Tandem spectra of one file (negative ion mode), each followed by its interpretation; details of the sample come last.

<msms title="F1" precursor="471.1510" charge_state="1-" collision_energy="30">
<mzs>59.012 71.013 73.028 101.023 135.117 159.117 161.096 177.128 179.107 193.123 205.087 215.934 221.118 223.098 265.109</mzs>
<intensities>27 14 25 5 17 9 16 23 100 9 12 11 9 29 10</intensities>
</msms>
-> Best ion formula, uncertain: C21H27O12-. Eluted at 6.6 min.
Peak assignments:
221.118 C13H17O3-
205.087 C12H13O3-
193.123 C12H17O2-
179.107 C11H15O2-
177.128 C12H17O-
161.096 C11H13O-
159.117 C12H15-
135.117 C10H15-
101.023 C4H5O3-
73.028 C3H5O2-
71.013 C3H3O2-
59.012 C2H3O2-

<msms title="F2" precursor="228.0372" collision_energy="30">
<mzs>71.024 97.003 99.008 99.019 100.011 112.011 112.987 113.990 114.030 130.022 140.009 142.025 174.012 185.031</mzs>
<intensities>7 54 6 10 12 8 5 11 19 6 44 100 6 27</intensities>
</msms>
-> Best ion formula, uncertain: C6H6N5O5-. Eluted at 6.5 min.
Peak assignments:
185.031 C5H5N4O4- (loss of HNCO)
142.025 C4H4N3O3- (loss of C2H2N2O2)
140.009 C4H2N3O3- (loss of C2H4N2O2)
114.030 C3H4N3O2-
99.019 C3H3N2O2-
97.003 C3HN2O2-
71.024 C2H3N2O-

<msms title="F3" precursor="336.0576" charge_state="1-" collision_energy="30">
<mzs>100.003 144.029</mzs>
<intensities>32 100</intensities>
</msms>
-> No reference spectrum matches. Ranked ion formulas (unconfirmed): C11H14NO11- (score 0.62, explains 100%); C10H15N3O8P- (score 0.10, explains 100%). The first would be C11H15NO11 as [M-H]-. Assuming C11H14NO11-: fragment formulas: 144.029 C5H6NO4-, 100.003 C3H2NO3-. Eluted at 6.5 min.

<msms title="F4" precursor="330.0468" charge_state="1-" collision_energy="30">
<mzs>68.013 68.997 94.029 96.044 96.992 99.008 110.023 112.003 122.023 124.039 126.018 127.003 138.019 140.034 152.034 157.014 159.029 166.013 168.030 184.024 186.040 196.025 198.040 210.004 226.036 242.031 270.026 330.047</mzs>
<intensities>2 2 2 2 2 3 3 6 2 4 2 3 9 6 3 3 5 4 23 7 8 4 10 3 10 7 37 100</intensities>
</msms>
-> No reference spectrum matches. Formula: undetermined. By mass alone: 140.034 C6H6NO3-, 127.003 C5H3O4-, 112.003 C4H2NO3-, 110.023 C5H4NO2-, 99.008 C4H3O3-. Eluted at 6.5 min.

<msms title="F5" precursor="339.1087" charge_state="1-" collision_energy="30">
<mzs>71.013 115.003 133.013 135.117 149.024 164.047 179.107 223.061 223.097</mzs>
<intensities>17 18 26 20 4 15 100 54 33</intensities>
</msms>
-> Ion C16H19O8-, likely [M-H]- of C16H20O8; structure open. Eluted at 6.6 min.
Peak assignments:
179.107 C11H15O2-
164.047 C9H8O3-•
149.024 C8H5O3-
135.117 C10H15-
133.013 C4H5O5-
115.003 C4H3O4-
71.013 C3H3O2-

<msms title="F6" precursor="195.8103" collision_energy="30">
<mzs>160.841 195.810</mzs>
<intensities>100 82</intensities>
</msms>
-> Likely inorganic or metal-containing ion. This scan alone may not settle the call. Eluted at 6.5 min.

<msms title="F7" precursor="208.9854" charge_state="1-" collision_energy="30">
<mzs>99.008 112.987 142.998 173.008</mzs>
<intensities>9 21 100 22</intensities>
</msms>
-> [M+Cl]- of C6H6O6; a weak lead is Dehydroascorbic acid, O=C1OC(C(O)CO)C(=O)C1=O or something close to it. Eluted at 6.6 min.
Structure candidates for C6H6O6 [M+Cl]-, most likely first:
Dehydroascorbic acid, O=C1OC(C(O)CO)C(=O)C1=O, p=40%
not listed, p=60%
Peak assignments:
173.008 C6H5O6- (loss of HCl)
142.998 C5H3O5- (loss of CH3ClO)
112.987 C4HO4- (loss of C2H5ClO2)
99.008 C4H3O3-

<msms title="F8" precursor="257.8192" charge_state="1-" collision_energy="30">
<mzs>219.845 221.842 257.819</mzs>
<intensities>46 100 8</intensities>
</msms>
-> Likely inorganic or metal-containing ion. Eluted at 6.5 min.

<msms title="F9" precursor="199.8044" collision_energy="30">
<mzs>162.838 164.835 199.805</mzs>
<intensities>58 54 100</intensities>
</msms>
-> Likely inorganic or metal-containing ion. This scan alone may not settle the call. Eluted at 6.5 min.

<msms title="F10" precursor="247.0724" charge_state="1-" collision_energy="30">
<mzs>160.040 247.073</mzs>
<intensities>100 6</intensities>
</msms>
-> Ion C12H11N2O4-, likely [M-H]- of C12H12N2O4; structure open. Eluted at 6.6 min.
Peak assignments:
247.073 C12H11N2O4- (precursor)
160.040 C9H6NO2- (loss of C3H5NO2)

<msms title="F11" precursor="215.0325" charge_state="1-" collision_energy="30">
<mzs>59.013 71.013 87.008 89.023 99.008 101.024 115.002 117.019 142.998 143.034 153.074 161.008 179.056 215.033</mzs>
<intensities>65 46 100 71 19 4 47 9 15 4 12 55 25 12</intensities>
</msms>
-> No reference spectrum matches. Ranked ion formulas (unconfirmed): C5H12O7P- (score 0.67, explains 81%); C6H12ClO6- (score 0.22, explains 72%). The first would be C5H13O7P as [M-H]-. Assuming C5H12O7P-: fragment formulas: 117.019 C4H5O4-, 115.002 C4H3O4-, 101.024 C4H5O3-, 99.008 C4H3O3-, 89.023 C3H5O3-, 87.008 C3H3O3-, 71.013 C3H3O2-, 59.013 C2H3O2-. Eluted at 6.6 min.

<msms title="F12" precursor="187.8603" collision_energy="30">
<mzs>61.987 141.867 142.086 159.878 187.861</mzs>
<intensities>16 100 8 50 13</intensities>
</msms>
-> Likely inorganic or metal-containing ion. Eluted at 6.5 min.

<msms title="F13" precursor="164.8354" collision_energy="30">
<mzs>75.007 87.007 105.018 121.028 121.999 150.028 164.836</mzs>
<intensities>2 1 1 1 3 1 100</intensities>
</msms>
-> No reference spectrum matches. Formula: undetermined. Eluted at 6.6 min.

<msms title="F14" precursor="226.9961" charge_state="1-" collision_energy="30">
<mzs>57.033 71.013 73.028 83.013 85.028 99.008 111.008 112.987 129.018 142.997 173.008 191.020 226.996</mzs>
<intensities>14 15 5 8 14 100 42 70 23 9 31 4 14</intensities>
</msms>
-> Ion C6H8ClO7-, likely [M-H]- of C6H9ClO7; structure open. Eluted at 6.7 min.
Structure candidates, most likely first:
O=C1OC(C(O)CO)C2(O)OC12O as [M+Cl]-, p=8%
5-[(1S)-1,2-dihydroxyethyl]-4-hydroperoxyoxolane-2,3-dione, O=C1OC(C(O)CO)C(OO)C1=O as [M+Cl]-, p=7%
5-[(1S)-1,2-dihydroxyethyl]-3,3-dihydroxyoxolane-2,4-dione, O=C1OC(C(O)CO)C(=O)C1(O)O as [M+Cl]-, p=6%
O=C(O)C(O)C(O)C(Cl)C(O)C(=O)O as [M-H]- (in silico), p=4%
not listed, p=75%
Peak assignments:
226.996 C6H8ClO7- (precursor)
173.008 C6H5O6- (loss of H3ClO)
142.997 C5H3O5- (loss of CH5ClO2)
129.018 C5H5O4- (loss of CH3ClO3)
112.987 C4HO4-
111.008 C5H3O3-
99.008 C4H3O3-
85.028 C4H5O2-
83.013 C4H3O2-
73.028 C3H5O2-
71.013 C3H3O2-
57.033 C3H5O-

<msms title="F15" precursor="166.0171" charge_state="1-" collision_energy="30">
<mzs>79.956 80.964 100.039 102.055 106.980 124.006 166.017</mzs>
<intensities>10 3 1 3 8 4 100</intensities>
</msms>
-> Likely N-Acetyltaurine, CC(=O)NCCS(=O)(=O)O (C4H9NO4S, [M-H]-). Class: Organic sulfonic acids and derivatives. Eluted at 6.5 min.
Structure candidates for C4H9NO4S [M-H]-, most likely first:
N-Acetyltaurine, CC(=O)NCCS(=O)(=O)O, p=75%
not listed, p=25%
Peak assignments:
166.017 C4H8NO4S- (precursor)
124.006 C2H6NO3S- taurine
106.980 C2H3O3S- (loss of C2H5NO)
102.055 C4H8NO2- (loss of O2S)
100.039 C4H6NO2- (loss of H2O2S)
80.964 HO3S- (loss of C4H7NO)

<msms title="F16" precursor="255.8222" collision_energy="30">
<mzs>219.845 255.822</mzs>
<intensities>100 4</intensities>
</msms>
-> Likely inorganic or metal-containing ion. This scan alone may not settle the call. Eluted at 6.5 min.

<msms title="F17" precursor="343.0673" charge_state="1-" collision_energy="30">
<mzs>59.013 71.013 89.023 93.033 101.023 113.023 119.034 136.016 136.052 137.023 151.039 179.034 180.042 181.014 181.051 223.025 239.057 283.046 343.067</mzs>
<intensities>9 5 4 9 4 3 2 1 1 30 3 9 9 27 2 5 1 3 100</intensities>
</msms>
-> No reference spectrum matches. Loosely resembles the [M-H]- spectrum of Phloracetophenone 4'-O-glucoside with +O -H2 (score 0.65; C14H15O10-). Ranked ion formulas (unconfirmed): C15H11N4O6- (score 0.11, explains 100%). Losses from the precursor: C6H10O5 to 181.014. By mass alone: 113.023 C5H5O3-, 101.023 C4H5O3-, 89.023 C3H5O3-, 71.013 C3H3O2-, 59.013 C2H3O2-. Eluted at 6.7 min.

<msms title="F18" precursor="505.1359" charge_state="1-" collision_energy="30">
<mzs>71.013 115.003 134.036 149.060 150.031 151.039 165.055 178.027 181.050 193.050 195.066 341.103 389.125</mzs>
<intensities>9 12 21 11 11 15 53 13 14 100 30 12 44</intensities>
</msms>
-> Tentatively Feruloylmalate(4-O-8)Coniferyl alcohol-2, COc1cc(C(O)C(CO)Oc2ccc(C=CC(=O)OC(CC(=O)O)C(=O)O)cc2OC)ccc1O (C24H26O12, [M-H]-). Eluted at 6.6 min.
Structure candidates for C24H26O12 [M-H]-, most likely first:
Feruloylmalate(4-O-8)Coniferyl alcohol-2, COc1cc(C(O)C(CO)Oc2ccc(C=CC(=O)OC(CC(=O)O)C(=O)O)cc2OC)ccc1O, p=65%
not listed, p=35%
Peak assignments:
195.066 C10H11O4-
193.050 C10H9O4-
181.050 C9H9O4-
178.027 C9H6O4-•
165.055 C9H9O3-
151.039 C8H7O3-
150.031 C8H6O3-•
149.060 C9H9O2-
134.036 C8H6O2-•
115.003 C4H3O4-
71.013 C3H3O2-

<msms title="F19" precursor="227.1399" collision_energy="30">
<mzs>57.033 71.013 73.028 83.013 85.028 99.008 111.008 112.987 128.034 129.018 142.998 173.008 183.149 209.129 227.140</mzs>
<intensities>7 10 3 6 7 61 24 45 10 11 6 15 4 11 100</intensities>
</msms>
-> Ion C11H19N2O3-, likely [M-H]- of C11H20N2O3; structure open. The spectrum may be mixed. Eluted at 6.7 min.
Structure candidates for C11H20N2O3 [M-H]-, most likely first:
2-amino-5-(cyclohexylamino)-5-oxopentanoic acid, NC(CCC(=O)NC1CCCCC1)C(=O)O, p=44%
not listed, p=56%
Peak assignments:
227.140 C11H19N2O3- (precursor)
183.149 C10H19N2O- (loss of CO2)
128.034 C5H6NO3- (loss of C6H13N)
111.008 C5H3O3-
99.008 C4H3O3-
85.028 C4H5O2-
83.013 C4H3O2-
73.028 C3H5O2-
71.013 C3H3O2-
57.033 C3H5O-

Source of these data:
Source: Arabidopsis thaliana
MS platform: Thermo Q Exactive HF hybrid Orbitrap
Method: HILIC amide, negative mode
Material: plant tissue
Data set: Arabidopsis Nit1 knockout metabolomics
Accession: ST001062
